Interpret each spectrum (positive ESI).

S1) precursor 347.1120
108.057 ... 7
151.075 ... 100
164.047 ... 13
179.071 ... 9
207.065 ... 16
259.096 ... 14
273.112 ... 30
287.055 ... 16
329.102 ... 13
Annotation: Best ion formula, uncertain: C18H19O7+.
Assigned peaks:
  151.075: C9H11O2+
  164.047: C9H8O3+•
  179.071: C10H11O3+
  207.065: C11H11O4+
  259.096: C15H15O4+ loss of C3H4O3
  273.112: C16H17O4+ loss of C2H2O3
  287.055: C15H11O6+ loss of C3H8O
  329.102: C18H17O6+ loss of H2O

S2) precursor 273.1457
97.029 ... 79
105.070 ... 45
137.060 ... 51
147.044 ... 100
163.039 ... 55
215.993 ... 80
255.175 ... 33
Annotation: C15H22NaO3+; most likely C15H22O3 as [M+Na]+. No structure assigned. Another ion of the same compound would help confirm this.
Assigned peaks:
  97.029: C5H5O2+
  105.070: C8H9+
  137.060: C8H9O2+
  147.044: C9H7O2+

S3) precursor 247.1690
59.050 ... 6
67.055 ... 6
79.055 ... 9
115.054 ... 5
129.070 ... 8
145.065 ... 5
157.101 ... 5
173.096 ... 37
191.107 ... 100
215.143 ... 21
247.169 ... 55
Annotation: Best ion formula, uncertain: C16H23O2+.
Assigned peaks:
  59.050: C3H7O+
  67.055: C5H7+
  79.055: C6H7+
  115.054: C9H7+
  129.070: C10H9+
  145.065: C10H9O+
  157.101: C12H13+ loss of C4H10O2
  173.096: C12H13O+ loss of C4H10O
  191.107: C12H15O2+ loss of C4H8
  215.143: C15H19O+ loss of CH4O
  247.169: C16H23O2+ precursor

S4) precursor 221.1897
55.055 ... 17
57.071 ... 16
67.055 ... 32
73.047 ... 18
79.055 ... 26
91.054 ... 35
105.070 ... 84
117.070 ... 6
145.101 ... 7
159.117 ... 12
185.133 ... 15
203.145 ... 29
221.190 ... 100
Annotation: Tentatively 2,6-di-tert-butyl-4-methylphenol, Cc1cc(C(C)(C)C)c(O)c(C(C)(C)C)c1 (C15H24O, [M+H]+). Likely class: Prenol lipids.
Assigned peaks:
  55.055: C4H7+
  57.071: C4H9+
  67.055: C5H7+
  79.055: C6H7+
  91.054: C7H7+
  105.070: C8H9+
  117.070: C9H9+
  159.117: C12H15+ loss of C3H10O
  221.190: C15H25O+ precursor
Chance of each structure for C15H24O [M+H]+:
  2,6-di-tert-butyl-4-methylphenol, Cc1cc(C(C)(C)C)c(O)c(C(C)(C)C)c1 57%
  not listed 43%

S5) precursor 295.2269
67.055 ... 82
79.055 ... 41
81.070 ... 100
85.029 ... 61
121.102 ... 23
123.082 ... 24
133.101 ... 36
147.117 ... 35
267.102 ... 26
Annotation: C18H31O3+; most likely C18H30O3 as [M+H]+. No structure assigned.
Assigned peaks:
  67.055: C5H7+
  79.055: C6H7+
  81.070: C6H9+
  85.029: C4H5O2+
  121.102: C9H13+
  133.101: C10H13+
  147.117: C11H15+

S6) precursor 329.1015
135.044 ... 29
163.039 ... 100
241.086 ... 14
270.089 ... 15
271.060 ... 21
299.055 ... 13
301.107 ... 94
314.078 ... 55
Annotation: Best ion formula, uncertain: C18H17O6+.
Assigned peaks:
  135.044: C8H7O2+
  163.039: C9H7O3+
  241.086: C15H13O3+ loss of C3H4O3
  270.089: C16H14O4+•
  271.060: C15H11O5+ loss of C3H6O
  299.055: C16H11O6+ loss of C2H6
  301.107: C17H17O5+ loss of CO
  314.078: C17H14O6+•

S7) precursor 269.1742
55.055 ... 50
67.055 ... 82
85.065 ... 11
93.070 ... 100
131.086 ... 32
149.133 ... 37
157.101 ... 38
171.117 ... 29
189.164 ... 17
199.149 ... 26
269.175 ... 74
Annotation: Best ion formula, uncertain: C15H25O4+.
Assigned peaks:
  55.055: C4H7+
  67.055: C5H7+
  85.065: C5H9O+
  93.070: C7H9+
  131.086: C10H11+
  149.133: C11H17+
  157.101: C12H13+
  171.117: C13H15+ loss of C2H10O4
  189.164: C14H21+ loss of CH4O4
  269.175: C15H25O4+ precursor

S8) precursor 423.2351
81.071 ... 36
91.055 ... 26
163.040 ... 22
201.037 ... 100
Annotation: Best ion formula, uncertain: C21H36NaO7+.
Assigned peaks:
  91.055: C7H7+
  201.037: C6H10NaO6+
